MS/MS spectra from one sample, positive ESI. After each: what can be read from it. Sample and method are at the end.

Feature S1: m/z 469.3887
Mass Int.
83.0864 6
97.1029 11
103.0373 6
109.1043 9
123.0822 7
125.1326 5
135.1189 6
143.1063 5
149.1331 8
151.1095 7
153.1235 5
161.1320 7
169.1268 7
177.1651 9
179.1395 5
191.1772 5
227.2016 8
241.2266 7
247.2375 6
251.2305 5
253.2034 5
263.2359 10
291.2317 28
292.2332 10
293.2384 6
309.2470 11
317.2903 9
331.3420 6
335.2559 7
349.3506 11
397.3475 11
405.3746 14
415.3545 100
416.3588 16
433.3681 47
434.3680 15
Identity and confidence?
Tentative composition C28H53O5+. Confidence 0.74. Retention 5.4 min.
Annotated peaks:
433.3681 = C28H49O3+ (2 H2O lost)
415.3545 = C28H47O2+ (3 H2O lost)
405.3746 = C27H49O2+ (CH2O2 + H2O lost)
397.3475 = C28H45O+ (H8O4 lost)
263.2359 = C18H31O+
227.2016 = C14H27O2+
191.1772 = C14H23+
161.1320 = C12H17+
151.1095 = C10H15O+
149.1331 = C11H17+
143.1063 = C8H15O2+
125.1326 = C9H17+
103.0373 = C4H7O3+
83.0864 = C6H11+

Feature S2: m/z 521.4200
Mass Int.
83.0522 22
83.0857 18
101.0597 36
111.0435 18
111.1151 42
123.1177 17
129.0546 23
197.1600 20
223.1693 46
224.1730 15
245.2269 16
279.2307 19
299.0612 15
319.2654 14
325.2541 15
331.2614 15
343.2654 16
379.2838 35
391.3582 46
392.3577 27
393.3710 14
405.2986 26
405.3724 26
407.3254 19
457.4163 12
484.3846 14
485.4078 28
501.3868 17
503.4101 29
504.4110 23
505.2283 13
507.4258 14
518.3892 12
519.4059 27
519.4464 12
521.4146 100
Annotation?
Tentative composition C32H57O5+. Confidence 0.53. Retention 5.4 min.
Annotated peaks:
521.4146 = precursor
503.4101 = C32H55O4+ (H2O lost)
407.3254 = C29H43O+
405.3724 = C27H49O2+
405.2986 = C25H41O4+
393.3710 = C26H49O2+
391.3582 = C26H47O2+
379.2838 = C23H39O4+
331.2614 = C22H35O2+
279.2307 = C18H31O2+
245.2269 = C18H29+
223.1693 = C14H23O2+
129.0546 = C6H9O3+
123.1177 = C9H15+
111.1151 = C8H15+
111.0435 = C6H7O2+
101.0597 = C5H9O2+
83.0857 = C6H11+

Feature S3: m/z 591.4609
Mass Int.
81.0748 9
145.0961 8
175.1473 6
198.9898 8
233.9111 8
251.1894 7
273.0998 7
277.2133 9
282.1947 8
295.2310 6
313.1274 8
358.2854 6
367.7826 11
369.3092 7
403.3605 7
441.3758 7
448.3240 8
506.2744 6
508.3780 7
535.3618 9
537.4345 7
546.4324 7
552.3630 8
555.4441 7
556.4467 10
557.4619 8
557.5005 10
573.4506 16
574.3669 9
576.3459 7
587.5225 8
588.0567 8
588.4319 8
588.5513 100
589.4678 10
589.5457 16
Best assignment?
Tentative composition C36H63O6+. Some main peaks are unassigned, so the spectrum may be mixed. Retention 5.4 min.

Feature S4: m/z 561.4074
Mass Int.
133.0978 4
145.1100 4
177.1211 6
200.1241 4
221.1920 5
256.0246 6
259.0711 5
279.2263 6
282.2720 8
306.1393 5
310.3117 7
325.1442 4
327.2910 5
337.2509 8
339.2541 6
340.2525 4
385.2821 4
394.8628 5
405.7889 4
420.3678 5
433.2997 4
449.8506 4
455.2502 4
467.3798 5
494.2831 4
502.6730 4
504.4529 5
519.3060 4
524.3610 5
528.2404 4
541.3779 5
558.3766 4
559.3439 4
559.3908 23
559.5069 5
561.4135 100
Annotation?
Tentative composition C32H58NaO6+. This scan alone may not settle the call. Retention 5.3 min.

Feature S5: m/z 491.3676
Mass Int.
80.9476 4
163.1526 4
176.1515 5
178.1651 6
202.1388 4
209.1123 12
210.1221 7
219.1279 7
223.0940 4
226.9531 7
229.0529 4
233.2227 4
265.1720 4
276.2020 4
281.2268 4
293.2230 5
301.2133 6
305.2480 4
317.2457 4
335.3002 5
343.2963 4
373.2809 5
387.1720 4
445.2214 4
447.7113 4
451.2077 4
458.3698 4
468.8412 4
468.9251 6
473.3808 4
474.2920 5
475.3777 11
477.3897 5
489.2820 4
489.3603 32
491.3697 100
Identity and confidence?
Tentative composition C30H51O5+. This scan alone may not settle the call. Retention 5.4 min.

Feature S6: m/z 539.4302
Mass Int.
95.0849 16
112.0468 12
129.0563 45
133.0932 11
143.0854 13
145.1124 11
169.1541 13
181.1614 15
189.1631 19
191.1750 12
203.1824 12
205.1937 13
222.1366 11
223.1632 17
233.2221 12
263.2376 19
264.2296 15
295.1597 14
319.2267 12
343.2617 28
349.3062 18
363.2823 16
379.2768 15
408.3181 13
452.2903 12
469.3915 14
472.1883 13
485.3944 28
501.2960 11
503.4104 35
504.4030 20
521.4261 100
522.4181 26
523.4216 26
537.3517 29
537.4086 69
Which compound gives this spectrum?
Tentative composition C32H59O6+. This scan alone may not settle the call. Some main peaks are unassigned, so the spectrum may be mixed. Retention 5.4 min.

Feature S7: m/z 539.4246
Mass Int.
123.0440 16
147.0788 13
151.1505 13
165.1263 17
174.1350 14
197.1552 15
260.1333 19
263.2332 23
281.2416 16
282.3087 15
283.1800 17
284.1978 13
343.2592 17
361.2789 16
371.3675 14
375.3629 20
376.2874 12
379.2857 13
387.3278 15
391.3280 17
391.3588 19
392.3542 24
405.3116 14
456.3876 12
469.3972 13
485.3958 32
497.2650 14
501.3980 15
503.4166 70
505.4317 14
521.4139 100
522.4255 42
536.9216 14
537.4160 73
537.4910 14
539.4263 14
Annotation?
Tentative composition C32H59O6+. This scan alone may not settle the call. Retention 5.4 min.

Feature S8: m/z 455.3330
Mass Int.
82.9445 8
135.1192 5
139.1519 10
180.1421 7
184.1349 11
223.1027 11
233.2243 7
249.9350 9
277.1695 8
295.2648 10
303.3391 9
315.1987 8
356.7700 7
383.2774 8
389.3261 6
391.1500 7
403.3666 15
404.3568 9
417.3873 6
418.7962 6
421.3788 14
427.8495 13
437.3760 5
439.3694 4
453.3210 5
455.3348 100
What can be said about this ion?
The ion is C24H48NaO6+. Another ion of the same compound would help confirm this. Retention 5.4 min.

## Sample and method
Species: Homo sapiens
Mass spectrometer: maXis
Study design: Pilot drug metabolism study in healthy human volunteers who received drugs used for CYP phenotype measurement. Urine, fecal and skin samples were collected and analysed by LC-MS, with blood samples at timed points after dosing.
Study: DrugMetabolism
